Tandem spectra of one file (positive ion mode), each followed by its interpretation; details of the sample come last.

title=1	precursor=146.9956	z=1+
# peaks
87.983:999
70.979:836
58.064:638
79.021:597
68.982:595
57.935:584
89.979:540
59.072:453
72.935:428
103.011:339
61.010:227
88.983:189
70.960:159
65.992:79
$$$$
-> Reads as inorganic or metal-containing ion. (p = 0.80). Eluted at 0.5 min.

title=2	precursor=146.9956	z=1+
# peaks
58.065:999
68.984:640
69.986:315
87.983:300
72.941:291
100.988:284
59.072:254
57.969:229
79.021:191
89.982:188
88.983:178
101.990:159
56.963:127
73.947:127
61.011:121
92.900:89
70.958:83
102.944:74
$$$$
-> Reads as inorganic or metal-containing ion. This scan alone may not settle the call. (p = 0.78). Eluted at 0.5 min.

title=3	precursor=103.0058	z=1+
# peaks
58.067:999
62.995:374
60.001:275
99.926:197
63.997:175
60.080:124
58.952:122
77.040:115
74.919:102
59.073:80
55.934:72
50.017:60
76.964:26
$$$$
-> Reads as inorganic or metal-containing ion. This scan alone may not settle the call. (p = 0.75). Eluted at 0.5 min.

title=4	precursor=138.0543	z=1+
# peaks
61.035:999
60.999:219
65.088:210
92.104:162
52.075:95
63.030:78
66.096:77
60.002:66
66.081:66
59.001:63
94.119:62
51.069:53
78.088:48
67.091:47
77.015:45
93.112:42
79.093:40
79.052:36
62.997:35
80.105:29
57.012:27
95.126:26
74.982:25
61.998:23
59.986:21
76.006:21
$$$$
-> Ion formula C7H8NO2+; adduct and structure open. This scan alone may not settle the call. Much of the strong signal is not assigned to this ion. Eluted at 0.5 min.

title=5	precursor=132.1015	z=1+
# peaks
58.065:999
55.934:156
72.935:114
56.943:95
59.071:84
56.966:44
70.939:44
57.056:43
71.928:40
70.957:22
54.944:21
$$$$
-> Ion C6H14NO2+, likely [M+H]+ of C6H13NO2; structure open. Class: Carboxylic acids and derivatives. (p = 0.72). Eluted at 0.5 min.
Peak formulas, by exact mass: 58.065 C3H8N+ loss of C3H6O2

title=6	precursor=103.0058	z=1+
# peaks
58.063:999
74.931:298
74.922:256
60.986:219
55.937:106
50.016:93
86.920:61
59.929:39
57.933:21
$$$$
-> Reads as inorganic or metal-containing ion. This scan alone may not settle the call. (p = 0.76). Eluted at 0.5 min.

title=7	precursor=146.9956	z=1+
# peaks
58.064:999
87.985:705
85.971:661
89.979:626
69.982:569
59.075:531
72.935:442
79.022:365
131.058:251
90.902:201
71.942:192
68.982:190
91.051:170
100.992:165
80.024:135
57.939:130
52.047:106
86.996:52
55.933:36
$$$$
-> Reads as inorganic or metal-containing ion. This scan alone may not settle the call. (p = 0.78). Eluted at 0.5 min.

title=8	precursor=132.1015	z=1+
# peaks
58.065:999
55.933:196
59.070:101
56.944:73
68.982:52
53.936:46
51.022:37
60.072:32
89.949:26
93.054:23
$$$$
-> Ion formula C6H14NO2+; adduct and structure open. Class: Carboxylic acids and derivatives. This scan alone may not settle the call. (p = 0.98). Eluted at 0.5 min.
Peak formulas, by exact mass: 58.065 C3H8N+ loss of C3H6O2

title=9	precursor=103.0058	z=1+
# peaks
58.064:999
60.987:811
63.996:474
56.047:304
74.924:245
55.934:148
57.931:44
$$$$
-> Reads as inorganic or metal-containing ion. This scan alone may not settle the call. (p = 0.76). Eluted at 0.5 min.

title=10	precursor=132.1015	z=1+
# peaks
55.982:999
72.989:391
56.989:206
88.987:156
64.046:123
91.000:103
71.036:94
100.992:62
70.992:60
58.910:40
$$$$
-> Ion formula C6H14NO2+; adduct and structure open. Much of the strong signal is not assigned to this ion. Eluted at 0.6 min.

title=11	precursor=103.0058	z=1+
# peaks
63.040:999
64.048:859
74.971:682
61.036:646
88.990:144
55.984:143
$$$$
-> Reads as inorganic or metal-containing ion. This scan alone may not settle the call. (p = 0.78). Eluted at 0.6 min.

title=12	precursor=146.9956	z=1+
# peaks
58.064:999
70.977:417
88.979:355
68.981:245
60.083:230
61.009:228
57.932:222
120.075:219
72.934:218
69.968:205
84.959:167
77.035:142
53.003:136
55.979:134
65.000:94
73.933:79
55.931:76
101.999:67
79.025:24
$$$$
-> Reads as inorganic or metal-containing ion. This scan alone may not settle the call. (p = 0.78). Eluted at 0.6 min.

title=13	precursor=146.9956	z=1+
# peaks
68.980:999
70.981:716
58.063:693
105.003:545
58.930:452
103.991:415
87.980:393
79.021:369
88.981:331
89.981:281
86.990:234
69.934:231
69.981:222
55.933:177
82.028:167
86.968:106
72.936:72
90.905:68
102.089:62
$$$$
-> Reads as inorganic or metal-containing ion. This scan alone may not settle the call. (p = 0.78). Eluted at 0.6 min.

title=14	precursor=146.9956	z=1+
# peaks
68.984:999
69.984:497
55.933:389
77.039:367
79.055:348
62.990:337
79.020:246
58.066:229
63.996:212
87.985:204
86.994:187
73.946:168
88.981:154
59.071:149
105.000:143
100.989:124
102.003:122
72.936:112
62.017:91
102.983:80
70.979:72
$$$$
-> Reads as inorganic or metal-containing ion. This scan alone may not settle the call. (p = 0.78). Eluted at 0.6 min.

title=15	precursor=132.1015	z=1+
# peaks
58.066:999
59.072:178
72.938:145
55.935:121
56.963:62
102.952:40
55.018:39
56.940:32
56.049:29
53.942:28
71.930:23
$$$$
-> Ion C6H14NO2+, likely [M+H]+ of C6H13NO2; structure open. Class: Carboxylic acids and derivatives. (p = 0.72). Eluted at 0.6 min.
Peak formulas, by exact mass: 58.066 C3H8N+ loss of C3H6O2

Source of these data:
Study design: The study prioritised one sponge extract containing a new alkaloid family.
Run type: standard
Method: UPLC-QTOF MS/MS, Agilent 6545
Study: Marine Specimens Lab
MassIVE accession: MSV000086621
